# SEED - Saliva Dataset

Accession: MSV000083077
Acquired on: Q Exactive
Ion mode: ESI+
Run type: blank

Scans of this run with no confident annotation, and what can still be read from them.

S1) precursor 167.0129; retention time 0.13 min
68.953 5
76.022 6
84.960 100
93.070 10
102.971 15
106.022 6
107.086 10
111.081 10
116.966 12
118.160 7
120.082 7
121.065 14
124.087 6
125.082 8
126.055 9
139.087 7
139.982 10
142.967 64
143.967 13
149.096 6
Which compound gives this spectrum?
Likely inorganic or metal-containing ion. This scan alone may not settle the call.

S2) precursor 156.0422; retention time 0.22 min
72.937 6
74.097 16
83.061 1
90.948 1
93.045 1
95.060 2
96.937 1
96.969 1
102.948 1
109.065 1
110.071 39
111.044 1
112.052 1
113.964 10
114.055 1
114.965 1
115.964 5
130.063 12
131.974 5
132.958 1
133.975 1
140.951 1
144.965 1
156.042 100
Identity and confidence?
Likely inorganic or metal-containing ion. This scan alone may not settle the call.

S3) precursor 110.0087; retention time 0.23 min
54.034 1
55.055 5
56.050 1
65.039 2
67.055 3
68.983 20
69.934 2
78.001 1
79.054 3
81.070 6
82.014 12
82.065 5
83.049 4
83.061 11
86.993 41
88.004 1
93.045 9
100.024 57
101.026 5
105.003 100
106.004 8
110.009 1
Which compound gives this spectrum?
Probably not a sample metabolite as such: magnesium adduct ion, MgC3H4NO2+.

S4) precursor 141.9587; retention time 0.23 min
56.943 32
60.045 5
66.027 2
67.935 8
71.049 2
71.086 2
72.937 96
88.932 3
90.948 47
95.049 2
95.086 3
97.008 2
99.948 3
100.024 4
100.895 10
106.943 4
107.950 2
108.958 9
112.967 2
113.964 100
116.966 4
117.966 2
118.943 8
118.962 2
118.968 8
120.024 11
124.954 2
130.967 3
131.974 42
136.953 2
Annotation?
Likely inorganic or metal-containing ion.

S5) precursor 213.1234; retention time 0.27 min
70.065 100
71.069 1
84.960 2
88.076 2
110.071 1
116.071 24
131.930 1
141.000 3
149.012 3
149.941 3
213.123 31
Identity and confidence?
Tentatively Pro-Pro, O=C(O)C1CCCN1C(=O)C1CCCN1 or a related isomer (C10H16N2O3, [M+H]+).
Assigned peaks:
- 213.123 C10H17N2O3+ (precursor)
- 116.071 C5H10NO2+ (loss of C5H7NO)
- 70.065 C4H8N+
Ranked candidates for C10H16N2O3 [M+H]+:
- Pro-Pro, O=C(O)C1CCCN1C(=O)C1CCCN1, p=61%
- other, p=39%

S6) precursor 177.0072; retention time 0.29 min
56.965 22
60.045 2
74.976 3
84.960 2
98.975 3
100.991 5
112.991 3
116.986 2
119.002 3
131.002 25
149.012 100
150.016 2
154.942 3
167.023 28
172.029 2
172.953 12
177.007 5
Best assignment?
Probably not a sample metabolite as such: calcium adduct ion, CaC4H9O5+.

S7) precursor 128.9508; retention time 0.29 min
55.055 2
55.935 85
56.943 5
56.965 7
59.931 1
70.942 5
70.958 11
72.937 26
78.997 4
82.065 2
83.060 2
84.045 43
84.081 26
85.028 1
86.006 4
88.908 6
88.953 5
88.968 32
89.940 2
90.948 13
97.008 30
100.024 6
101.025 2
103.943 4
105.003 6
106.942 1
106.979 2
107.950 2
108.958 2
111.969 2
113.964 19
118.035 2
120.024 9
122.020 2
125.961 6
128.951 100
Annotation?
Likely inorganic or metal-containing ion.

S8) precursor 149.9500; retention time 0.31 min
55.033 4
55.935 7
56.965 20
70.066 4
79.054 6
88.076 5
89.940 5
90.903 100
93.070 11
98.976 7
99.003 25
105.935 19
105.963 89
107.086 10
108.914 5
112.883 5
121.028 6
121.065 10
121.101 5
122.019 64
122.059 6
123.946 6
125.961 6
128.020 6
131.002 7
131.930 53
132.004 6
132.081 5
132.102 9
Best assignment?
Likely inorganic or metal-containing ion.

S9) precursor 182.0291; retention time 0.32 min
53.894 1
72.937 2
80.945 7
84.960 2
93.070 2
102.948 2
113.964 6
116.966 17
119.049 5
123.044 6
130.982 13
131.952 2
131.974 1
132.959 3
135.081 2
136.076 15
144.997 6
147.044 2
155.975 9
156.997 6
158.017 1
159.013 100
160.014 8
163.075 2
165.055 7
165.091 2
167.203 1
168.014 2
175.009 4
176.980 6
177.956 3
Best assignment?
Likely inorganic or metal-containing ion. This scan alone may not settle the call.

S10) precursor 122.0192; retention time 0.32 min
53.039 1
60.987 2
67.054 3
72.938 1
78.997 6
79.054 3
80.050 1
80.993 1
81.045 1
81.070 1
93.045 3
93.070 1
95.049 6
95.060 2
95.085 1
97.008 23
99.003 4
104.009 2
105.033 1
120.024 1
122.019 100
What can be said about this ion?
Losses from the precursor: H2O to 104.009.

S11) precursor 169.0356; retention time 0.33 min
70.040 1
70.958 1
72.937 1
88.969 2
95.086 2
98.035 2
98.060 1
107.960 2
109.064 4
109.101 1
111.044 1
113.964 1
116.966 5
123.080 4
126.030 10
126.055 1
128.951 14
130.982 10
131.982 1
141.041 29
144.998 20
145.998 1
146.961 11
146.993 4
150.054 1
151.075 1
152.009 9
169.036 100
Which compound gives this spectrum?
[M+H]+ of C5H4N4O3, probably Uric acid, O=c1[nH]c(=O)c2[nH]c(O)nc2[nH]1.

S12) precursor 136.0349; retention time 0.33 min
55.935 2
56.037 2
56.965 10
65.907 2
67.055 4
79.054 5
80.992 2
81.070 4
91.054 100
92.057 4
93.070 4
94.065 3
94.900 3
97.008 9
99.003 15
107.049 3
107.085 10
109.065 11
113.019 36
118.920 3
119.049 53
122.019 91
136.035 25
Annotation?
Fragments with one fitting formula: 91.054 C7H7+. Often a marker: 91.054 (benzyl or tropylium); isomers are possible.

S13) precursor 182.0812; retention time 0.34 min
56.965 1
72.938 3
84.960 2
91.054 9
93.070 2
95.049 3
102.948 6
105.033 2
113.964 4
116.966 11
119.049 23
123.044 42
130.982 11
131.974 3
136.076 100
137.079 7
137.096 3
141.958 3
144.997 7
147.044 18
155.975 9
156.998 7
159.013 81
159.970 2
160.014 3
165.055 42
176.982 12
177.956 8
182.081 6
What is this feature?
[M+H]+ of C9H11NO3, probably Tyrosine, NC(Cc1ccc(O)cc1)C(=O)O. Class: Carboxylic acids and derivatives.
Assigned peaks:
- 182.081 C9H12NO3+ (precursor)
- 165.055 C9H9O3+ (loss of NH3)
- 147.044 C9H7O2+ (loss of H2O + NH3)
- 136.076 C8H10NO+ tyrosine immonium
- 123.044 C7H7O2+ (loss of C2H5NO)
- 119.049 C8H7O+ (loss of CH5NO2)
- 91.054 C7H7+ benzyl/tropylium
Ranked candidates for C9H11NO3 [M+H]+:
- Tyrosine, NC(Cc1ccc(O)cc1)C(=O)O, p=86%
- other, p=14%

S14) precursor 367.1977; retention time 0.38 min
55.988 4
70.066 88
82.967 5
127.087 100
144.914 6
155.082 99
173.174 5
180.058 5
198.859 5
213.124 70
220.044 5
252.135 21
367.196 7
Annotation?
Tentatively NCC(=O)N1CCCC1C(=O)N1CCCC1C(=O)N1CCCC1C(=O)O or a related isomer (C17H26N4O5, [M+H]+).
Assigned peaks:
- 367.196 C17H27N4O5+ (precursor)
- 252.135 C12H18N3O3+
- 213.124 C10H17N2O3+
- 155.082 C7H11N2O2+
- 127.087 C6H11N2O+
- 70.066 C4H8N+
Ranked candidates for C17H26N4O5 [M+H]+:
- NCC(=O)N1CCCC1C(=O)N1CCCC1C(=O)N1CCCC1C(=O)O, p=65%
- other, p=35%

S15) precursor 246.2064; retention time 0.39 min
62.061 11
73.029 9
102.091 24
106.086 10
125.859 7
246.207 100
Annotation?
Likely formula C13H27NO3 ([M+H]+, ion C13H28NO3+).
Assigned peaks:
- 246.207 C13H28NO3+ (precursor)
- 106.086 C4H12NO2+
- 102.091 C5H12NO+
- 73.029 C3H5O2+
- 62.061 C2H8NO+
Ranked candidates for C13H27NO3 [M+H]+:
- CC1(C)CC(OCCO)CC(C)(C)N1CCO, p=14%
- 1,3-bis(2-hydroxyethyl)-2,2,6,6-tetramethylpiperidin-4-ol, CC1(C)CC(O)C(CCO)C(C)(C)N1CCO, p=3%
- 2-(1-ethoxy-2,2,6,6-tetramethylpiperidin-4-yl)oxyethanol, CCON1C(C)(C)CC(OCCO)CC1(C)C, p=3%
- other, p=80%

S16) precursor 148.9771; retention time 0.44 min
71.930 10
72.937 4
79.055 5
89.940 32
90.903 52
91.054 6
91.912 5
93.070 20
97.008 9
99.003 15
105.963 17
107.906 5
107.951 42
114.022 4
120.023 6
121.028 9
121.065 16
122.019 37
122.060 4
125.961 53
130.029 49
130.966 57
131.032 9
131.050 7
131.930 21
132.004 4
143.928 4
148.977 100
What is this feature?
Probably not a sample metabolite as such: iron adduct ion, FeC2H7NO3+.
